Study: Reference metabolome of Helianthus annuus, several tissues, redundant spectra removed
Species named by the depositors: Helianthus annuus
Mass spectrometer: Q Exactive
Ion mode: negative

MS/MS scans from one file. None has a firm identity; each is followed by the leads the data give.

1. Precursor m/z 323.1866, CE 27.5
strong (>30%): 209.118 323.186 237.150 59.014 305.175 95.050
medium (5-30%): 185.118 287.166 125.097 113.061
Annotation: Tentatively the lipid FA 18:4;O3 (C18H28O5, [M-H]-).

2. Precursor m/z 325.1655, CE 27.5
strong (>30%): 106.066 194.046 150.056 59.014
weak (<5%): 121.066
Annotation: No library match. No confident formula. Small ions: 150.056 C8H8NO2-, 106.066 C7H8N-, 59.014 C2H3O2-.

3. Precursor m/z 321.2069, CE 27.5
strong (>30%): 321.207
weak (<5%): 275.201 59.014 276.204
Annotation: The ion is C19H29O4-.

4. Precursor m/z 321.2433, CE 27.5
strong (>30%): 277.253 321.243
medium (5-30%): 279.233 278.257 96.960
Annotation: Likely formula C20H34O3 ([M-H]-, ion C20H33O3-).

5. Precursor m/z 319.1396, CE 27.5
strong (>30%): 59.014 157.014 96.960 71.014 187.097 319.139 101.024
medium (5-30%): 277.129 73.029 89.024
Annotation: Likely formula C14H24O8 ([M-H]-, ion C14H23O8-).
Structure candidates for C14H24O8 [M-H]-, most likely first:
- CCC=CCC(CC(=O)O)OC1OC(CO)C(O)C(O)C1O: 7%
- O=C1CCC(O)(CCOC2OC(CO)C(O)C(O)C2O)CC1: 6%
- something else: 87%

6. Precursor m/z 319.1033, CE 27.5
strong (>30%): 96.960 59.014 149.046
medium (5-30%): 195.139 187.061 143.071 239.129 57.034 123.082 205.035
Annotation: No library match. No confident formula. Mass differences fit C5H8O4 to 187.061, C6H8O6 to 143.071. Small ions: 143.071 C7H11O3-, 123.082 C8H11O-, 59.014 C2H3O2-, 57.034 C3H5O-.

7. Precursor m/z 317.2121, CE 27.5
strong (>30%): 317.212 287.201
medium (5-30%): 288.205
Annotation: The ion is C20H29O3-.

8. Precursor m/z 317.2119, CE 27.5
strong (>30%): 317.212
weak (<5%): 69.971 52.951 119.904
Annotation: Best ion formula, uncertain: C20H29O3-.
